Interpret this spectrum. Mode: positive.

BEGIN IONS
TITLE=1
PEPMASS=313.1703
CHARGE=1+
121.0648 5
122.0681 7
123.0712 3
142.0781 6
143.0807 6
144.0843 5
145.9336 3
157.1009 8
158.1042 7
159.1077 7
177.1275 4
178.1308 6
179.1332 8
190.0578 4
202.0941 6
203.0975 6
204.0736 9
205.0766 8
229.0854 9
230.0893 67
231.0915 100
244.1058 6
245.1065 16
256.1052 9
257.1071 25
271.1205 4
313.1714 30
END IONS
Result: Losses from the precursor: C4H8 to 257.1071. Formula: undetermined. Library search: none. RT 9.0 min.

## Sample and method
MS platform: Q Exactive
Study design: A natural product standard mixture of about 300 compounds was analysed by LC-MS/MS with post-column infusion of sodium acetate, ammonium acetate or water as control. The design tests whether adduct ion abundances respond to the infused salt, validating ion identity molecular networking.
Preparation in this study: NIH natural product mixture, reversed-phase LC-MS/MS on Q Exactive in data-dependent mode, positive mode, with post-column infusion of salt solution or water; triplicate injections.
This injection: treatment: post-column ammonium acetate; material: NIH natural product standard mixture
Data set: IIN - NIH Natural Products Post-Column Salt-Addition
Tags: NIH Natural Product Library, MS/MS, Salt Adducts, Ion Identity Networking
Accession: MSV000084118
